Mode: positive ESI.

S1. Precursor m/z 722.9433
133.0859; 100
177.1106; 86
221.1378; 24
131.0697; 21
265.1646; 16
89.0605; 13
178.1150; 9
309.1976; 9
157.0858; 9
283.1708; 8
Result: Low-mass fragments fit 89.0605 C4H9O2+. Eluted at 4.3 min.

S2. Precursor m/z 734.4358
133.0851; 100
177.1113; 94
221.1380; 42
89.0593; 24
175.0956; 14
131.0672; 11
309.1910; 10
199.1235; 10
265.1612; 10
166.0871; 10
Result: Low-mass fragments fit 89.0593 C4H9O2+. Eluted at 4.3 min.

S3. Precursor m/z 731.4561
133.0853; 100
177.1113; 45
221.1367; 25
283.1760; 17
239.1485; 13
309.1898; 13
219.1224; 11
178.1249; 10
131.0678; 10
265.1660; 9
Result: Ion formula probably C40H69NaO8P+. This spectrum alone may not be enough to confirm it. Confidence 0.56. Eluted at 4.3 min.
Candidates for C40H69O8P [M+Na]+, with the chance of each: CCC=CCC=CCC=CCCCCCCCC(=O)OC(COC(=O)CCCCCCCC=CCC=CCCCCC)COP(=O)(O)OC 0.25 | CCC=CCC=CCC=CCCCCCCCCCC(=O)OC(COC(=O)CCCCCCCC=CCC=CCCC)COP(=O)(O)OC 0.06 | CCC=CCC=CCC=CCC=CCCCCCCCCC(=O)OC(COC(=O)CCCCCCCC=CCCCC)COP(=O)(O)OC 0.03 | CCC=CCC=CCC=CCCCCCC(=O)OC(COC(=O)CCCCCCCCCC=CCC=CCCCCC)COP(=O)(O)OC 0.03 | something else 0.63

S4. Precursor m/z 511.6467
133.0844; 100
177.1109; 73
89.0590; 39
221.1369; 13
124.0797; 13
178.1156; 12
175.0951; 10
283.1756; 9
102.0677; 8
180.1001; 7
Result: Low-mass fragments fit 89.0590 C4H9O2+. Eluted at 4.3 min.

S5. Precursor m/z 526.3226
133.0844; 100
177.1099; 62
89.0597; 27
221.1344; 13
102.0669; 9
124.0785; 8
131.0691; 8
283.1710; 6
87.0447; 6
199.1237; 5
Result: Low-mass fragments fit 89.0597 C4H9O2+, 87.0447 C4H7O2+. Eluted at 4.4 min.

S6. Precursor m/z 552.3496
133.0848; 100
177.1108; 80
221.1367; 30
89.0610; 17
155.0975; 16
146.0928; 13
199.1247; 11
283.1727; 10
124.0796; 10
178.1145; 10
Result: Unassigned. Eluted at 4.4 min.

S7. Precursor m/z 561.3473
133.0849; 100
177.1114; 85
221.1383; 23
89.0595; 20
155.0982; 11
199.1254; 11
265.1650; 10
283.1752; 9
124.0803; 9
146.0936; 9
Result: Low-mass fragments fit 89.0595 C4H9O2+. Eluted at 4.4 min.

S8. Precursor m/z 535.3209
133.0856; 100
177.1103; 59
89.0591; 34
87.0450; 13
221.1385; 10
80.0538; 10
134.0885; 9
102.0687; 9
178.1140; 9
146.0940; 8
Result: Low-mass fragments fit 89.0591 C4H9O2+, 87.0450 C4H7O2+. Eluted at 4.4 min.

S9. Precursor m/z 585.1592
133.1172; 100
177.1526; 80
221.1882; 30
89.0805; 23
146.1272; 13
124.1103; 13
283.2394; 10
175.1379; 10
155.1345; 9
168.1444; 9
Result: Low-mass fragments fit 146.1272 C6H16N3O+. Eluted at 4.4 min.

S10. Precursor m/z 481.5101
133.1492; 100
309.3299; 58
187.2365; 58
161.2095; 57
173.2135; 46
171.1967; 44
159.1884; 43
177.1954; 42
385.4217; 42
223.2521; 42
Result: Unassigned. Eluted at 4.5 min.

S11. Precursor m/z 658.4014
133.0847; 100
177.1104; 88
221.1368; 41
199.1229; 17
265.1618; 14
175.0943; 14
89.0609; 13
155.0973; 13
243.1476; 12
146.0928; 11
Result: Ion formula probably C36H56N3O8+. This spectrum alone may not be enough to confirm it. Confidence 0.53. Eluted at 4.5 min.

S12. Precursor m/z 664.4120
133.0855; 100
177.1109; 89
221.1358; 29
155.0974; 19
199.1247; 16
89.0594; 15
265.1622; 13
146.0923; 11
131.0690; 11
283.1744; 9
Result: Low-mass fragments fit 89.0594 C4H9O2+. Tentative formulas, best first: C33H63NO10P+, score 0.31. Eluted at 4.5 min.

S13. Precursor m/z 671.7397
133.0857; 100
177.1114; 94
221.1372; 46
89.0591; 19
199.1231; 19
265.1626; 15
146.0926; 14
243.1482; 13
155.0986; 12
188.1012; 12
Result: Low-mass fragments fit 89.0591 C4H9O2+. Eluted at 4.5 min.

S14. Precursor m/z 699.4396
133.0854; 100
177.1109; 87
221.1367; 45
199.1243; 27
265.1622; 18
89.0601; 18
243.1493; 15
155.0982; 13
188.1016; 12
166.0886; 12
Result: Low-mass fragments fit 89.0601 C4H9O2+. Eluted at 4.5 min.

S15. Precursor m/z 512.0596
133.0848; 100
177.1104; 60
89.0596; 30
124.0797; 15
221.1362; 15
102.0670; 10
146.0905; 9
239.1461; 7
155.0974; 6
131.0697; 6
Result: Low-mass fragments fit 146.0905 C5H12N3O2+, 89.0596 C4H9O2+. Eluted at 4.5 min.

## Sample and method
Organisms in the study include: Homo sapiens, Bacteria
MS platform: Orbitrap Fusion
Preparation in this study: Fecal samples; TMT MS3 quantitative proteomics on Orbitrap Fusion; metabolomics by LC-MS/MS on Bruker Maxis qTOF.
Project: UC Severity Multiomics MSV000082094
Repository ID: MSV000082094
